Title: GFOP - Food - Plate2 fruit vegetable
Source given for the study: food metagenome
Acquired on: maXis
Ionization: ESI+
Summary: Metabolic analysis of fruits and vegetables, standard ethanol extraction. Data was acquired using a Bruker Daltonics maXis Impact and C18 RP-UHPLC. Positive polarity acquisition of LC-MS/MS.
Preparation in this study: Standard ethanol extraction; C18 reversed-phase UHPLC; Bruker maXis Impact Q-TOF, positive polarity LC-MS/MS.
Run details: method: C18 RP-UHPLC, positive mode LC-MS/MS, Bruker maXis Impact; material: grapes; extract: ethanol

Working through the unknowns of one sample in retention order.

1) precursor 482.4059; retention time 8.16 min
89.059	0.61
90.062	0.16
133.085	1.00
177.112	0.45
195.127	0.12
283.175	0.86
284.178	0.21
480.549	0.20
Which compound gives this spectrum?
Likely formula C25H52O7 ([M+NH4]+, ion C25H56NO7+).
Annotated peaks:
  283.175: C12H27O7+
Structure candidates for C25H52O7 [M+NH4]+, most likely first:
  CCCCCCCCCCCCCOCCOCCOCCOCCOCCOCCO 0.24
  CCCCCCCCCCCC(C)OCCOCCOCCOCCOCCOCCO (in silico) 0.08
  other 0.68

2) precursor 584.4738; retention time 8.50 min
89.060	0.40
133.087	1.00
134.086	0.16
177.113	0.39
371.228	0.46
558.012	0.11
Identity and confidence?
Composition C30H66NO9+; not identified further.

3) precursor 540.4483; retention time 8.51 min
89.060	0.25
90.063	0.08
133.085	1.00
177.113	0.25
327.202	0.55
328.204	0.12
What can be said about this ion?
Tentatively CCCCCCCCCCCCCCOCCOCCOCCOCCOCCOCCOCCO or a related isomer (C28H58O8, [M+NH4]+). Class: Organooxygen compounds.
Annotated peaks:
  327.202: C14H31O8+
Structure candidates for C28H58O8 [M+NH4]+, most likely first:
  CCCCCCCCCCCCCCOCCOCCOCCOCCOCCOCCOCCO 0.59
  other 0.41

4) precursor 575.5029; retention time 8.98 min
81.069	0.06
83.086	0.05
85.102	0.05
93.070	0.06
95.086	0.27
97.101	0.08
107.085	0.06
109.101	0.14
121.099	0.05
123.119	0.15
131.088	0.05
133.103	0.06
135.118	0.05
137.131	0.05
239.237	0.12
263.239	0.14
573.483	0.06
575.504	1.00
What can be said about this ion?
Likely formula C37H68O5 ([M+H-H2O]+, ion C37H67O4+). Class: Glycerolipids.
Annotated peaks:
  575.504: C37H67O4+ (precursor)
  239.237: C16H31O+
  135.118: C10H15+
  109.101: C8H13+
  107.085: C8H11+
  97.101: C7H13+
  95.086: C7H11+
  93.070: C7H9+
  85.102: C6H13+
  83.086: C6H11+
  81.069: C6H9+

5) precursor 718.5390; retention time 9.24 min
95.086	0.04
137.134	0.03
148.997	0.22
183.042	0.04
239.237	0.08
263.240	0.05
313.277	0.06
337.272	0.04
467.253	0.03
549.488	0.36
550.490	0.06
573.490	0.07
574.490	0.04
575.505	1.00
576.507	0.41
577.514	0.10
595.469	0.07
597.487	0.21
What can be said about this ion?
Best ion formula, uncertain: C39H77NO8P+. A better scan would help confirm this.
Annotated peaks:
  597.487: C32H70O7P+
  595.469: C32H68O7P+
  575.505: C37H67O4+
  573.490: C37H65O4+
  549.488: C35H65O4+
  239.237: C16H31O+

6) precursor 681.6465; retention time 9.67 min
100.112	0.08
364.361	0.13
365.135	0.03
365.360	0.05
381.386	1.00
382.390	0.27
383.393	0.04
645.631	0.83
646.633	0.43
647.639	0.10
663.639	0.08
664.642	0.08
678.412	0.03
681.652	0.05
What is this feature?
Tentatively CCCCCCC(O)CCCCCCCCCCC(=O)NCCCCCCNC(=O)CCCCCCCCCCC(O)CCCCCC or a related isomer (C42H84N2O4, [M+H]+). Class: Fatty Acyls.
Annotated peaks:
  681.652: C42H85N2O4+ (precursor)
  663.639: C42H83N2O3+ (loss of H2O)
  645.631: C42H81N2O2+ (loss of 2 H2O)
  381.386: C24H49N2O+
  100.112: C6H14N+
Structure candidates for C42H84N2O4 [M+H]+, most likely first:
  CCCCCCC(O)CCCCCCCCCCC(=O)NCCCCCCNC(=O)CCCCCCCCCCC(O)CCCCCC 0.51
  CCCCCCCCC(O)CCCCCCCCC(=O)NCCCCCCNC(=O)CCCCCCCCC(O)CCCCCCCC 0.04
  other 0.45

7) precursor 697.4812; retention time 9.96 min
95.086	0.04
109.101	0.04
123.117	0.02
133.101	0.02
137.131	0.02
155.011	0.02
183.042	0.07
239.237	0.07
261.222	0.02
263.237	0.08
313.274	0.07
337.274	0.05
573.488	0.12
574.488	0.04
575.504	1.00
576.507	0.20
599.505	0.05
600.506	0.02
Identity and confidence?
Tentative formulas, best first: C39H70O8P+ (94% of fragment height); C37H71NaO8P+ (100% of fragment height). If right, neutral C39H69O8P, [M+H]+. If C39H70O8P+: fragment formulas: 599.505 C39H67O4+, 575.504 C37H67O4+, 573.488 C37H65O4+, 337.274 C21H37O3+, 313.274 C19H37O3+, 263.237 C18H31O+, 239.237 C16H31O+, 183.042 C5H12O5P+, 95.086 C7H11+. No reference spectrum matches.

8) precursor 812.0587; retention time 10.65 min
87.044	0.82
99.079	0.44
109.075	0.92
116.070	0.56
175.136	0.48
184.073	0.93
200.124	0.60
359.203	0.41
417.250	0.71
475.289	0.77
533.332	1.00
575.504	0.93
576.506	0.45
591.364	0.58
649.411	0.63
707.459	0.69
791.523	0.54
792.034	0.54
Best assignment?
By mass alone: 116.070 C5H10NO2+, 109.075 C6H9N2+, 87.044 C4H7O2+. No formula scored well. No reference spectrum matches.
